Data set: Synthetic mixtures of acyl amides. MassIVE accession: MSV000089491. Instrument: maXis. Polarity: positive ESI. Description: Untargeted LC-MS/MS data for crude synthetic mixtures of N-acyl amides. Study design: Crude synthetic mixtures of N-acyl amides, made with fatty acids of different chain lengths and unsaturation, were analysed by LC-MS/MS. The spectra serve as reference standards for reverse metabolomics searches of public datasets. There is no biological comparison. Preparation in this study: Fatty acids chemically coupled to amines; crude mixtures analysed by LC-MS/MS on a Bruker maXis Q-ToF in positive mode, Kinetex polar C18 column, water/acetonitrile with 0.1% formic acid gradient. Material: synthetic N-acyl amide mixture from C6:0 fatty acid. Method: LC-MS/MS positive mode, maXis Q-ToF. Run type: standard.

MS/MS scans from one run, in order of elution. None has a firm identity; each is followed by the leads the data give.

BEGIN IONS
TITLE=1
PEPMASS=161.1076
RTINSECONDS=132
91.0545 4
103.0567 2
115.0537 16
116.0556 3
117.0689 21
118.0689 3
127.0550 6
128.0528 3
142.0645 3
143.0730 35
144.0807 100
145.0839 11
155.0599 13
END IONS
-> [M+H]+ of C10H12N2, probably Tryptamine, NCCc1c[nH]c2ccccc12. Confidence 0.83.
Ranked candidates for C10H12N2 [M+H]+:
- Tryptamine, NCCc1c[nH]c2ccccc12 0.83
- none of these 0.17
Annotated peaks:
- 115.0537: C9H7+
- 117.0689: C9H9+
- 143.0730: C10H9N+•
- 144.0807: C10H10N+

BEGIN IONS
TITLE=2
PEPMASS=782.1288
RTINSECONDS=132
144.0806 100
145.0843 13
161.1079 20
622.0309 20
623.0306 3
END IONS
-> Low-mass fragments fit 161.1079 C10H13N2+, 144.0806 C10H10N+.

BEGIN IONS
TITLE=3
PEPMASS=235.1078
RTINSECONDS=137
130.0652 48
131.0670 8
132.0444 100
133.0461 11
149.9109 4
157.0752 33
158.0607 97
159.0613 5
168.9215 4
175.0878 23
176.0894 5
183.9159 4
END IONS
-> Ion formula probably C12H15N2O3+. The call may need more than this one scan. Confidence 0.58.
Annotated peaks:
- 130.0652: C9H8N+
- 132.0444: C8H6NO+
- 157.0752: C10H9N2+
- 158.0607: C10H8NO+

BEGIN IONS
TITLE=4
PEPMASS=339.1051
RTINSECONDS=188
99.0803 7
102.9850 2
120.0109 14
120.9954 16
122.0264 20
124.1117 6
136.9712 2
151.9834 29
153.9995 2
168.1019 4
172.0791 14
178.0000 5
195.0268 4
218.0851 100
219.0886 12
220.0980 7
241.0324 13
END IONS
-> [M+H]+ of C12H22N2O5S2; best candidate, uncertain: CCCCCC(=O)NC(CSSCC(N)C(=O)O)C(=O)O. Confidence 0.61.
Ranked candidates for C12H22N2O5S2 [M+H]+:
- CCCCCC(=O)NC(CSSCC(N)C(=O)O)C(=O)O 0.61
- none of these 0.39
Annotated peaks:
- 99.0803: C6H11O+
- 120.0109: C3H6NO2S+
- 120.9954: C3H5O3S+
- 122.0264: C3H8NO2S+
- 124.1117: C8H14N+
- 151.9834: C3H6NO2S2+
- 168.1019: C9H14NO2+
- 172.0791: C8H14NOS+
- 178.0000: C5H8NO2S2+
- 218.0851: C9H16NO3S+

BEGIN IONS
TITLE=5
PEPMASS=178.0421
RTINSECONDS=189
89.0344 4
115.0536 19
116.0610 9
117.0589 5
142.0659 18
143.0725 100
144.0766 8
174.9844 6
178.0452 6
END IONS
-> Neutral losses: HCl to 142.0659. Low-mass fragments fit 115.0536 C9H7+.

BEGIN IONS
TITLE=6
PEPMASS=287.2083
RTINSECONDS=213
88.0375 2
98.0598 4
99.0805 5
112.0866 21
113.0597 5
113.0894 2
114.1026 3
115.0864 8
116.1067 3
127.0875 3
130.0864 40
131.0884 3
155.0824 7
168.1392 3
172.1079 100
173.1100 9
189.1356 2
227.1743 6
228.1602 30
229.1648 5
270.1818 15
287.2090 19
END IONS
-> [M+H]+ of C13H26N4O3, probably CCCCCC(=O)NC(CCCN=C(N)N)C(=O)OC. Confidence 0.77.
Ranked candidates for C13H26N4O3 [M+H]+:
- CCCCCC(=O)NC(CCCN=C(N)N)C(=O)OC 0.77
- none of these 0.23
Annotated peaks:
- 98.0598: C5H8NO+
- 99.0805: C6H11O+ from *C(=O)CCCCC
- 112.0866: C5H10N3+
- 113.0597: C6H9O2+
- 115.0864: C5H11N2O+
- 130.0864: C6H12NO2+
- 155.0824: C7H11N2O2+
- 172.1079: C7H14N3O2+ from *C(CCCN=C(N)N)C(=O)OC
- 228.1602: C12H22NO3+ from *CCCC(NC(=O)CCCCC)C(=O)OC
- 270.1818: C13H24N3O3+
- 287.2090: C13H27N4O3+ (precursor)

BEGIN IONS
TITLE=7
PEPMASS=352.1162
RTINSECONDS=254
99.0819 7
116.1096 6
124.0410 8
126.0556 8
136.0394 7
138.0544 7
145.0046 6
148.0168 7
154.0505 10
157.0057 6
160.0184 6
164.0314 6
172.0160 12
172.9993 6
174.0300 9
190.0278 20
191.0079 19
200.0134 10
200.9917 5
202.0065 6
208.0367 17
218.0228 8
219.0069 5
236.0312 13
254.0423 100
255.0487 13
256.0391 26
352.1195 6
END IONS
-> Ion formula probably C18H19NNaO5+. Confidence 0.72.
Annotated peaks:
- 126.0556: C6H8NO2+
- 136.0394: C7H6NO2+
- 138.0544: C7H8NO2+
- 154.0505: C7H8NO3+
- 164.0314: C6H7NNaO3+
- 208.0367: C11H7NNaO2+
- 236.0312: C12H7NNaO3+
- 254.0423: C12H9NNaO4+
- 352.1195: C18H19NNaO5+ (precursor)

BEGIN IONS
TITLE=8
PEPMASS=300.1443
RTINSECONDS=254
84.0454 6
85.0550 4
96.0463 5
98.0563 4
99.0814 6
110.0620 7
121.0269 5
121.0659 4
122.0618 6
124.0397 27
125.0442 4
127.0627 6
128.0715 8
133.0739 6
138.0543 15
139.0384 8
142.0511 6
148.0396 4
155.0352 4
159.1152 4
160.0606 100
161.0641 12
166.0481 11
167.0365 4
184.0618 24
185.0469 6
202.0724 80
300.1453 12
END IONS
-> Low-mass fragments fit 160.0606 C6H10NO4+, 124.0397 C6H6NO2+.

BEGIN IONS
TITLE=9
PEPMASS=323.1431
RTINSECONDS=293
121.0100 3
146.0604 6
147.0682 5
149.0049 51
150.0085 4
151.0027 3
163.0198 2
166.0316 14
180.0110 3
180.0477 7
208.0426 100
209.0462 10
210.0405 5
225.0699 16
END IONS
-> Tentative formulas, best first: C16H23N2O3S+ 0.65. If right, neutral C16H22N2O3S, [M+H]+. Assuming C16H23N2O3S+: peaks explained: 225.0699 C10H13N2O2S+, 208.0426 C10H10NO2S+, 180.0477 C9H10NOS+, 166.0316 C8H8NOS+, 149.0049 C8H5OS+, 146.0604 C9H8NO+.

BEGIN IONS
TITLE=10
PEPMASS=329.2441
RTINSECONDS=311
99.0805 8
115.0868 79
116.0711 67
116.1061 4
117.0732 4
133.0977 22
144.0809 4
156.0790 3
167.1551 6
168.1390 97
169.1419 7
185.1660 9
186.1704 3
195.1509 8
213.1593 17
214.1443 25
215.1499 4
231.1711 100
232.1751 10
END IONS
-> [M+H]+ of C17H32N2O4; best candidate, uncertain: 2,5-bis(hexanoylamino)pentanoic acid, CCCCCC(=O)NCCCC(NC(=O)CCCCC)C(=O)O. Confidence 0.65.
Ranked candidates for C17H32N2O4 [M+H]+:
- 2,5-bis(hexanoylamino)pentanoic acid, CCCCCC(=O)NCCCC(NC(=O)CCCCC)C(=O)O 0.65
- 5-amino-2-[di(hexanoyl)amino]pentanoic acid, CCCCCC(=O)N(C(=O)CCCCC)C(CCCN)C(=O)O 0.08
- none of these 0.27
Annotated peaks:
- 99.0805: C6H11O+
- 115.0868: C5H11N2O+
- 116.0711: C5H10NO2+
- 116.1061: C6H14NO+
- 133.0977: C5H13N2O2+
- 167.1551: C10H19N2+
- 168.1390: C10H18NO+
- 213.1593: C11H21N2O2+
- 214.1443: C11H20NO3+
- 231.1711: C11H23N2O3+

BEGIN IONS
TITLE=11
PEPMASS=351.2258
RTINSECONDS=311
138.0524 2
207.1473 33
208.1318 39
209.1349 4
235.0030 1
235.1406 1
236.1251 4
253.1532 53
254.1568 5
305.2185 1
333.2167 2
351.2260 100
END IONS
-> [M+Na]+ of C17H32N2O4; best candidate, uncertain: 2,5-bis(hexanoylamino)pentanoic acid, CCCCCC(=O)NCCCC(NC(=O)CCCCC)C(=O)O. Confidence 0.65.
Ranked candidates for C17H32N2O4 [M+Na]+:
- 2,5-bis(hexanoylamino)pentanoic acid, CCCCCC(=O)NCCCC(NC(=O)CCCCC)C(=O)O 0.65
- none of these 0.35
Annotated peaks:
- 207.1473: C10H20N2NaO+
- 236.1251: C11H19NNaO3+
- 253.1532: C11H22N2NaO3+
- 351.2260: C17H32N2NaO4+ (precursor)

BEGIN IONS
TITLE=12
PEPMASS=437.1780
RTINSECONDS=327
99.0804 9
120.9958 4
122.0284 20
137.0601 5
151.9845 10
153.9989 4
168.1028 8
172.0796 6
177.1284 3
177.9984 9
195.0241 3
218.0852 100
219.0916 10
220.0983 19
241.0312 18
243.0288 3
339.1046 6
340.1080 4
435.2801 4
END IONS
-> [M+H]+ of C18H32N2O6S2; best candidate, uncertain: CCCCCC(=O)NC(CSSCC(NC(=O)CCCCC)C(=O)O)C(=O)O. Class: Carboxylic acids and derivatives. Confidence 0.65.
Ranked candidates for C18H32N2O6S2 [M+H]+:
- CCCCCC(=O)NC(CSSCC(NC(=O)CCCCC)C(=O)O)C(=O)O 0.65
- CC(C)(C)CC(=O)NC(CSSCC(NC(=O)CC(C)(C)C)C(=O)O)C(=O)O 0.04
- none of these 0.31
Annotated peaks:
- 99.0804: C6H11O+
- 120.9958: C3H5O3S+
- 137.0601: C8H9O2+
- 168.1028: C9H14NO2+
- 172.0796: C8H14NOS+
- 177.9984: C5H8NO2S2+
- 218.0852: C9H16NO3S+
- 219.0916: C15H11N2+
- 241.0312: C6H13N2O4S2+
- 339.1046: C12H23N2O5S2+

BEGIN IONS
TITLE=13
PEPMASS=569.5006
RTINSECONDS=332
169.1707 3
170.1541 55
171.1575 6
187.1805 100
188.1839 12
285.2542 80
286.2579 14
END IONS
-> Possibly a dimer of the ion at 285.2542. Low-mass fragments fit 170.1541 C10H20NO+. Tentative formulas, best first: C32H65N4O4+ 0.15.

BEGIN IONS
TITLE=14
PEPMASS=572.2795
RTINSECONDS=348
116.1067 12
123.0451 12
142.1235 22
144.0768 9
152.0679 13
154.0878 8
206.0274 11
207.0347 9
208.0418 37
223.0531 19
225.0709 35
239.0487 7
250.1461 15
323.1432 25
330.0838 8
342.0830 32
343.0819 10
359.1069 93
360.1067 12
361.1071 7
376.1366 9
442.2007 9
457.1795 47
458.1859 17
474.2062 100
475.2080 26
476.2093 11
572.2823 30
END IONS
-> Low-mass fragments fit 144.0768 C5H10N3O2+, 116.1067 C6H14NO+.

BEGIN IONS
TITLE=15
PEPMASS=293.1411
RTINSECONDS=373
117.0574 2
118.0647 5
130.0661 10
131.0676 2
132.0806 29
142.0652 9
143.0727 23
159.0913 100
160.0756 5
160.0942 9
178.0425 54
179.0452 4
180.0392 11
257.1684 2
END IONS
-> Low-mass fragments fit 159.0913 C10H11N2+, 142.0652 C10H8N+, 132.0806 C9H10N+. Possible markers: 159.0913 (tryptophan immonium). Tentative formulas, best first: C16H22ClN2O+ 0.35.
